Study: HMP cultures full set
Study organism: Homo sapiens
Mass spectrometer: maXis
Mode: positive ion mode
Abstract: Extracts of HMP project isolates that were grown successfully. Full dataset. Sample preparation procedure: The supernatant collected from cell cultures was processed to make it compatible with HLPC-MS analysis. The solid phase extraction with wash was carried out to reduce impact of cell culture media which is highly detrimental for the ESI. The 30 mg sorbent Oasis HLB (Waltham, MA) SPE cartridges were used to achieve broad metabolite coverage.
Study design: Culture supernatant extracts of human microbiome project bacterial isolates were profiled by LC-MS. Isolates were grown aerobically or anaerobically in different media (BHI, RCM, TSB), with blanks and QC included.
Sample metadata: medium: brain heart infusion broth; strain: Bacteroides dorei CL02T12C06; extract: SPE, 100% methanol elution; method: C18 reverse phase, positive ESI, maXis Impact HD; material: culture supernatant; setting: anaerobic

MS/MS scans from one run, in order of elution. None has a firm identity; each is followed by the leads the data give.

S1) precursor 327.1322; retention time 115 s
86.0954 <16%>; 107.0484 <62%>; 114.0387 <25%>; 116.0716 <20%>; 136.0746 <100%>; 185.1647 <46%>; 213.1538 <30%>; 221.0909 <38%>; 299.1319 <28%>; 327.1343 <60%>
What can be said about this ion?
Fragments: 136.0746 C8H10NO+, 107.0484 C7H7O+. [M+H]+ of C18H18N2O4; probably O=C1NC(Cc2ccc(O)cc2)C(=O)NC1Cc1ccc(O)cc1 or a near isomer. Likely class: Carboxylic acids and derivatives. (p = 0.77).
Structure candidates for C18H18N2O4 [M+H]+, most likely first: O=C1NC(Cc2ccc(O)cc2)C(=O)NC1Cc1ccc(O)cc1 (77%) | something else (23%)

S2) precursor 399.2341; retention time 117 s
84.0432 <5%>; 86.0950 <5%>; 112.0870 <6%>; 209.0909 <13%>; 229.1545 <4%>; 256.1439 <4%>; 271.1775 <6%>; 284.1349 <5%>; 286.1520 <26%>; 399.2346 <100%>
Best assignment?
Ion C17H31N6O5+, likely [M+H]+ of C17H30N6O5; structure open. A better scan would help confirm this. (p = 0.72)

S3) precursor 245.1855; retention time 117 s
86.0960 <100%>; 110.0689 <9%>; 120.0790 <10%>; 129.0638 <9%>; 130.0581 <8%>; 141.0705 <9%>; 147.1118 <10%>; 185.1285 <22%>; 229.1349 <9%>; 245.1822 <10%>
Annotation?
Fragments: 185.1285 C9H17N2O2+, 147.1118 C6H15N2O2+, 86.0960 C5H12N+. Ion C12H25N2O3+, likely [M+H]+ of C12H24N2O3; structure open. Likely class: Carboxylic acids and derivatives. (p = 0.88)

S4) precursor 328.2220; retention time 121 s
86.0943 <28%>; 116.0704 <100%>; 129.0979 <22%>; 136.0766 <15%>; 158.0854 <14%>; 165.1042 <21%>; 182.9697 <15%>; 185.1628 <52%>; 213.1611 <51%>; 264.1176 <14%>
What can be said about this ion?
Best ion formula, uncertain: C16H30N3O4+.

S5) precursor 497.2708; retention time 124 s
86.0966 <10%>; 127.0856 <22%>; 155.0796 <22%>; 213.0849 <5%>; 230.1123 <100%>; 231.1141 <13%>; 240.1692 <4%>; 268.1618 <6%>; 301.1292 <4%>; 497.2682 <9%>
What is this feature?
Assigned ions: 268.1618 C8H22N5O5+, 240.1692 C12H22N3O2+, 230.1123 C9H16N3O4+, 127.0856 C6H11N2O+, 86.0966 C5H12N+. Tentatively CCC(C)C(NC(=O)C1CCCN1C(=O)CN)C(=O)N1CCCC1C(=O)NC(CC(N)=O)C(=O)O or a related isomer (C22H36N6O7, [M+H]+). Likely class: Polypeptides. (p = 0.52).
Structure candidates for C22H36N6O7 [M+H]+, most likely first: CCC(C)C(NC(=O)C1CCCN1C(=O)CN)C(=O)N1CCCC1C(=O)NC(CC(N)=O)C(=O)O (30%) | CC(C)CC(NC(=O)C1CCCN1C(=O)CN)C(=O)N1CCCC1C(=O)NC(CC(N)=O)C(=O)O (in silico) (10%) | something else (60%)

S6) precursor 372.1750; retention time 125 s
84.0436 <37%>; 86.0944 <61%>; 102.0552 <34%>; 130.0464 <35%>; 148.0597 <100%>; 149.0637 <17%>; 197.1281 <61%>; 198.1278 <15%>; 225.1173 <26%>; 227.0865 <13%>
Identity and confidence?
Best ion formula, uncertain: C16H26N3O7+. A better scan would help confirm this. (p = 0.79)

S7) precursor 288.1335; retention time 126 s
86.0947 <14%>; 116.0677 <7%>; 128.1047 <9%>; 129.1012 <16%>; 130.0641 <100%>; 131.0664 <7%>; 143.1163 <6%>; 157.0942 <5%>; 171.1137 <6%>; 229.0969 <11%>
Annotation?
Peaks explained: 229.0969 C13H13N2O2+, 130.0641 C9H8N+, 129.1012 C6H13N2O+. Best ion formula, uncertain: C15H18N3O3+. (p = 0.58)

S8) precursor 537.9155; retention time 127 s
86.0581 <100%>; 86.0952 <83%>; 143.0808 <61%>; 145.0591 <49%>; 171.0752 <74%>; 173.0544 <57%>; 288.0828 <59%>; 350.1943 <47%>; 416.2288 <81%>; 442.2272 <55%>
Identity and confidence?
Small ions: 173.0544 C6H9N2O4+, 143.0808 C6H11N2O2+, 86.0952 C5H12N+. Commonly read as 86.0952 (leucine or isoleucine immonium), though other structures fit. Formula: undetermined. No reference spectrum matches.

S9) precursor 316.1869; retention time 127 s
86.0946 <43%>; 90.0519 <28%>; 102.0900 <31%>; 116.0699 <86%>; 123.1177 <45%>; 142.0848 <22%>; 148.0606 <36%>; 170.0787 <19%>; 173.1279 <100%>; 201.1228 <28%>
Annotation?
Assigned ions: 173.1279 C8H17N2O2+, 123.1177 C9H15+, 116.0699 C5H10NO2+. Best ion formula, uncertain: C14H26N3O5+. (p = 0.58).
Structure candidates for C14H25N3O5 [M+H]+, most likely first: Thr-Val-Pro, CC(C)C(NC(=O)C(N)C(C)O)C(=O)N1CCCC1C(=O)O (15%) | Ser-Ile-Pro, CCC(C)C(NC(=O)C(N)CO)C(=O)N1CCCC1C(=O)O (9%) | Leu-Ser-Pro, CC(C)CC(N)C(=O)NC(CO)C(=O)N1CCCC1C(=O)O (9%) | Ser-Leu-Pro, CC(C)CC(NC(=O)C(N)CO)C(=O)N1CCCC1C(=O)O (8%) | something else (59%)

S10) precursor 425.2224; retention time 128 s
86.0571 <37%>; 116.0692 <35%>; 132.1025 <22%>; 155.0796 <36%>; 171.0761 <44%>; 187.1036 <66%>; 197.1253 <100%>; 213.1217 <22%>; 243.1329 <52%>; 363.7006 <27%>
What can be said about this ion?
Small ions: 132.1025 C6H14NO2+, 116.0692 C5H10NO2+. Formula: undetermined. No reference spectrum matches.

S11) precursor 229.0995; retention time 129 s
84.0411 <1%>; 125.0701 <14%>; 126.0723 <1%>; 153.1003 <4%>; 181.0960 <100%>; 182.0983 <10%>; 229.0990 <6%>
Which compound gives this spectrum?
Losses from the precursor: CH4S to 181.0960. Tentatively cyclo(methionylpropyl), CSCCC1NC(=O)C2CCCN2C1=O or a related isomer (C10H16N2O2S, [M+H]+). (p = 0.60).
Structure candidates for C10H16N2O2S [M+H]+, most likely first: cyclo(methionylpropyl), CSCCC1NC(=O)C2CCCN2C1=O (60%) | something else (40%)

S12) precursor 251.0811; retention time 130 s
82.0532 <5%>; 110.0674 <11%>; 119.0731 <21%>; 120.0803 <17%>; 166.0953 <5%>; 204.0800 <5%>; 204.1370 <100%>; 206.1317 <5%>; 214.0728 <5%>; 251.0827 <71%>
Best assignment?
The ion is C10H16N2NaO2S+. This ion alone may not settle the call.

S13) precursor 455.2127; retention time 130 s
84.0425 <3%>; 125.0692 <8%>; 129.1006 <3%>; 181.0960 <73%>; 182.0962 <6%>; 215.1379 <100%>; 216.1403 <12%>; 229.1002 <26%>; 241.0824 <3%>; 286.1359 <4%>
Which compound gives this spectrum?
Ion C20H31N4O8+, likely [M+H]+ of C20H30N4O8; structure open. (p = 0.84).
Structure candidates for C20H30N4O8 [M+H]+, most likely first: CC(C)C(NC(=O)C1CCCN1C(=O)C(CCC(=O)O)NC(=O)C1CCC(=O)N1)C(=O)O (in silico) (21%) | something else (79%)

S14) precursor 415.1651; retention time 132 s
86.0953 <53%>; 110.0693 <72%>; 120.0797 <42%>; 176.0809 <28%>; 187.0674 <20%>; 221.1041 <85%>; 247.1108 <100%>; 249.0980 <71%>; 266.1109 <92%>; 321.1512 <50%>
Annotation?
Ion C17H27N4O6S+, likely [M+H]+ of C17H26N4O6S; structure open. Likely class: Polypeptides. A better scan would help confirm this. (p = 0.85).
Structure candidates for C17H26N4O6S [M+H]+, most likely first: CSCCC(NC(=O)C1CCCN1C(=O)CNC(=O)C1CCC(=O)N1)C(=O)O (in silico) (11%) | something else (89%)

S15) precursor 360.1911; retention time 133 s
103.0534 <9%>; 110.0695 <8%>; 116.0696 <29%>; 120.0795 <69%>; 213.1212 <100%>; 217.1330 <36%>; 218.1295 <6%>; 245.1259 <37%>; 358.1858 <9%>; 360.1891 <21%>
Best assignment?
Peaks explained: 245.1259 C14H17N2O2+, 217.1330 C13H17N2O+, 213.1212 C10H17N2O3+, 120.0795 C8H10N+. [M+H]+ of C19H25N3O4; probably Phe-Pro-Pro, NC(Cc1ccccc1)C(=O)N1CCCC1C(=O)N1CCCC1C(=O)O or a near isomer. Likely class: Polypeptides. (p = 0.72).
Structure candidates for C19H25N3O4 [M+H]+, most likely first: Phe-Pro-Pro, NC(Cc1ccccc1)C(=O)N1CCCC1C(=O)N1CCCC1C(=O)O (72%) | something else (28%)

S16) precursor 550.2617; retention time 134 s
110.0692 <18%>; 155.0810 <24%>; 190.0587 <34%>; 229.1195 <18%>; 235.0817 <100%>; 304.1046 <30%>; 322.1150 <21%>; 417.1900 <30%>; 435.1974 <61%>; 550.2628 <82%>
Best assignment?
Formula: undetermined. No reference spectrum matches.

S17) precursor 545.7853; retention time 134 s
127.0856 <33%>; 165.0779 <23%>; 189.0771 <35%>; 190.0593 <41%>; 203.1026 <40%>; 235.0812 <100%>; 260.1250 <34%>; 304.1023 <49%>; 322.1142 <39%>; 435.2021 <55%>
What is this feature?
Formula: undetermined. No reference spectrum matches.

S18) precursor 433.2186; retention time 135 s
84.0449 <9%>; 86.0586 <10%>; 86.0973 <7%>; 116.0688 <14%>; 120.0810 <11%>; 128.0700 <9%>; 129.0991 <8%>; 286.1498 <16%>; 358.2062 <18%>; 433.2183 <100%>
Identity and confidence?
Ion C20H29N6O5+, likely [M+H]+ of C20H28N6O5; structure open. A better scan would help confirm this. (p = 0.88).
Structure candidates, most likely first: N=C(N)NCCCC(NC(=O)C1CCC(=O)N1)C(=O)NC(Cc1ccccc1)C(=O)O as [M+H]+ (in silico) (11%) | Glu-Arg-Phe, NC(N)=NCCCC(NC(=O)C(N)CCC(=O)O)C(=O)NC(Cc1ccccc1)C(=O)O as [M+H-H2O]+ (3%) | something else (86%)

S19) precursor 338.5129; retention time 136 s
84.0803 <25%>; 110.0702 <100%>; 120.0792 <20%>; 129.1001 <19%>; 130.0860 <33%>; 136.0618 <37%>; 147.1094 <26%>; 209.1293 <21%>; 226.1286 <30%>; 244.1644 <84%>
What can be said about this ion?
Small ions: 84.0803 C5H10N+. Commonly read as 84.0803 (lysine or pipecolate immonium), though other structures fit. Formula: undetermined. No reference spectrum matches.

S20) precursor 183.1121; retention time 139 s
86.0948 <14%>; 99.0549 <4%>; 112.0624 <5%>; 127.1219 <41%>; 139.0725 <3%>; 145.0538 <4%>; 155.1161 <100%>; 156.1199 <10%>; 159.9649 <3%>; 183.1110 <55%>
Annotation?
Losses from the precursor: CO to 155.1161. The ion is C9H15N2O2+. A better scan would help confirm this.

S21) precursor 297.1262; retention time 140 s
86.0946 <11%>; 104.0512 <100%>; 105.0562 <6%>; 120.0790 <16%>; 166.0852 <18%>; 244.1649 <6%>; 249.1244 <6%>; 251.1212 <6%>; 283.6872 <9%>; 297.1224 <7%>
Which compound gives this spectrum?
Best ion formula, uncertain: C14H21N2O3S+. A better scan would help confirm this.

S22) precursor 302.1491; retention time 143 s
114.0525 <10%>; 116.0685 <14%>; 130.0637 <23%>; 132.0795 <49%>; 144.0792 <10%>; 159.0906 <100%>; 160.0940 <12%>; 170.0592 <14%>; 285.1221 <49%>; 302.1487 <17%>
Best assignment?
Losses from the precursor: NH3 to 285.1221. Fragment formulas: 285.1221 C16H17N2O3+, 159.0906 C10H11N2+, 132.0795 C9H10N+, 130.0637 C9H8N+. [M+H]+ of C16H19N3O3; probably trp-pro, NC(Cc1c[nH]c2ccccc12)C(=O)N1CCCC1C(=O)O or a near isomer. (p = 0.89).
Structure candidates for C16H19N3O3 [M+H]+, most likely first: trp-pro, NC(Cc1c[nH]c2ccccc12)C(=O)N1CCCC1C(=O)O (89%) | something else (11%)

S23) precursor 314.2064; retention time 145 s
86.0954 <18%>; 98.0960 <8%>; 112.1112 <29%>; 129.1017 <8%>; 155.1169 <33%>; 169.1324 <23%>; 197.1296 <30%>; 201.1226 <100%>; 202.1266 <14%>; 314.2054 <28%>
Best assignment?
The ion is C15H28N3O4+. Likely class: Carboxylic acids and derivatives. A better scan would help confirm this. (p = 0.97)

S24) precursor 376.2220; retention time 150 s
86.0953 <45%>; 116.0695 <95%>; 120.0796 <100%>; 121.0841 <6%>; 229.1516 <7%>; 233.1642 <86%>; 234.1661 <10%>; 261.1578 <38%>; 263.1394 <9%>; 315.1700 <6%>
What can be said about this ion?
Fragment formulas: 263.1394 C14H19N2O3+, 261.1578 C15H21N2O2+, 233.1642 C14H21N2O+, 120.0796 C8H10N+, 116.0695 C5H10NO2+, 86.0953 C5H12N+. Tentatively Leu-Phe-Pro, CC(C)CC(N)C(=O)NC(Cc1ccccc1)C(=O)N1CCCC1C(=O)O or a related isomer (C20H29N3O4, [M+H]+). (p = 0.52).
Structure candidates for C20H29N3O4 [M+H]+, most likely first: Leu-Phe-Pro, CC(C)CC(N)C(=O)NC(Cc1ccccc1)C(=O)N1CCCC1C(=O)O (25%) | Ile-Phe-Pro, CCC(C)C(N)C(=O)NC(Cc1ccccc1)C(=O)N1CCCC1C(=O)O (9%) | Phe-Leu-Pro, CC(C)CC(NC(=O)C(N)Cc1ccccc1)C(=O)N1CCCC1C(=O)O (4%) | Phe-Ile-Pro, CCC(C)C(NC(=O)C(N)Cc1ccccc1)C(=O)N1CCCC1C(=O)O (4%) | something else (58%)

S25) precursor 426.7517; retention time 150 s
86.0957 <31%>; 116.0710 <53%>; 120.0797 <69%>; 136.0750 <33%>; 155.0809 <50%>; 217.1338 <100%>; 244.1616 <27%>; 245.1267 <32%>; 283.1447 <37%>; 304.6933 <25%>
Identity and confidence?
Small ions: 116.0710 C5H10NO2+, 86.0957 C5H12N+. Commonly read as 86.0957 (leucine or isoleucine immonium), though other structures fit. Formula: undetermined. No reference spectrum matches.

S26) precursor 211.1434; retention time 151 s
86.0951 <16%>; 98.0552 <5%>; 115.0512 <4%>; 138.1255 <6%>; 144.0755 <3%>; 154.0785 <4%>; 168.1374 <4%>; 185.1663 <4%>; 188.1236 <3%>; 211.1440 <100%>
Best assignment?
Losses from the precursor: HNCO to 168.1374. Assigned ions: 168.1374 C10H18NO+, 86.0951 C5H12N+. Ion C11H19N2O2+, likely [M+H]+ of C11H18N2O2; structure open.

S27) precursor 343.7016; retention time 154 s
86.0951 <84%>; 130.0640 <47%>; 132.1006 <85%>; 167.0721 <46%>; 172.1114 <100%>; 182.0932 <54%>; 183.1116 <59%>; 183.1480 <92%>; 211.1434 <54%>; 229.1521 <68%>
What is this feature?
Small ions: 86.0951 C5H12N+. Commonly read as 86.0951 (leucine or isoleucine immonium), though other structures fit. Formula: undetermined. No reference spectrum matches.

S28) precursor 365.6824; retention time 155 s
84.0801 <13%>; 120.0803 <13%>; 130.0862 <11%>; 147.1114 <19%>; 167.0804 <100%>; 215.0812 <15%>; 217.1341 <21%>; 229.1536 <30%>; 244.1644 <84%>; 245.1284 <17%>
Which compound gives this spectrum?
Small ions: 147.1114 C6H15N2O2+, 120.0803 C8H10N+, 84.0801 C5H10N+. Formula: undetermined. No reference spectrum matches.

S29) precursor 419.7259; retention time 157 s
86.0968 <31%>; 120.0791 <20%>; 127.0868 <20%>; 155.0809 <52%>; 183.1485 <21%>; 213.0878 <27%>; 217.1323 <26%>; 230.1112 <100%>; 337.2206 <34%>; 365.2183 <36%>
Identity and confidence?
Small ions: 127.0868 C6H11N2O+, 86.0968 C5H12N+. Commonly read as 86.0968 (leucine or isoleucine immonium), though other structures fit. Formula: undetermined. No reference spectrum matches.

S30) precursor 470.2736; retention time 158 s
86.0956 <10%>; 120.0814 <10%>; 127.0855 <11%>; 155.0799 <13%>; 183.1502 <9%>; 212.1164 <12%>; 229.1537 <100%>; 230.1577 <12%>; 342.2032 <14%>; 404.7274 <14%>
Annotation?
Small ions: 120.0814 C8H10N+, 86.0956 C5H12N+. Formula: undetermined. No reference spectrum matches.

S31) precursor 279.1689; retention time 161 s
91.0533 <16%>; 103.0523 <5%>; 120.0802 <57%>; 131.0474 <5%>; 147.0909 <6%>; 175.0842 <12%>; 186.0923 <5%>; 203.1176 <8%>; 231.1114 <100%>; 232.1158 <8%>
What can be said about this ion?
Fragment formulas: 231.1114 C13H15N2O2+, 203.1176 C12H15N2O+, 147.0909 C9H11N2+, 120.0802 C8H10N+, 91.0533 C7H7+. Tentatively H-Leu-Phe-OH, CC(C)CC(N)C(=O)NC(Cc1ccccc1)C(=O)O or a related isomer (C15H22N2O3, [M+H]+). Likely class: Carboxylic acids and derivatives. (p = 0.58).
Structure candidates for C15H22N2O3 [M+H]+, most likely first: H-Leu-Phe-OH, CC(C)CC(N)C(=O)NC(Cc1ccccc1)C(=O)O (22%) | something else (78%)

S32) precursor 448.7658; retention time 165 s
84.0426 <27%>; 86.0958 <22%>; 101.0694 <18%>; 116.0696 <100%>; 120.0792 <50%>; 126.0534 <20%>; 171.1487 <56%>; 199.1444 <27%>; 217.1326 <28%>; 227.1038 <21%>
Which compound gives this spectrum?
Small ions: 116.0696 C5H10NO2+, 101.0694 C4H9N2O+, 86.0958 C5H12N+. Commonly read as 86.0958 (leucine or isoleucine immonium), though other structures fit. Formula: undetermined. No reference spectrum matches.

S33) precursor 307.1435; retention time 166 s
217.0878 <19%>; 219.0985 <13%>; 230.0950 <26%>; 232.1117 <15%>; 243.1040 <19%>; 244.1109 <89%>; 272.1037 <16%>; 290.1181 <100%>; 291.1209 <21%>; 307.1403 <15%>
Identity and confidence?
Losses from the precursor: C2H5NO2 to 232.1117. Main product ions: 290.1181 C19H16NO2+, 244.1109 C18H14N+. Ion C19H19N2O2+, likely [M+H]+ of C19H18N2O2; structure open. (p = 0.78)

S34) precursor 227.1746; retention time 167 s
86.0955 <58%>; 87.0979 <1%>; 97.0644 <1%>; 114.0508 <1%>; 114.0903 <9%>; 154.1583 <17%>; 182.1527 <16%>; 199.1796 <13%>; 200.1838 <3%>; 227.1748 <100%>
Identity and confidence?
Losses from the precursor: CO to 199.1796, CH3NO to 182.1527. Assigned ions: 199.1796 C11H23N2O+, 182.1527 C11H20NO+, 154.1583 C10H20N+, 114.0903 C6H12NO+, 86.0955 C5H12N+. Tentatively Cyclo(L-leucyl-leucyl), CC(C)CC1NC(=O)C(CC(C)C)NC1=O or a related isomer (C12H22N2O2, [M+H]+). Likely class: Carboxylic acids and derivatives. (p = 0.51).
Structure candidates for C12H22N2O2 [M+H]+, most likely first: Cyclo(L-leucyl-leucyl), CC(C)CC1NC(=O)C(CC(C)C)NC1=O (51%) | Cyclo-(Leu-Ile), CCC(C)C1N=C(O)C(CC(C)C)N=C1O (4%) | something else (45%)
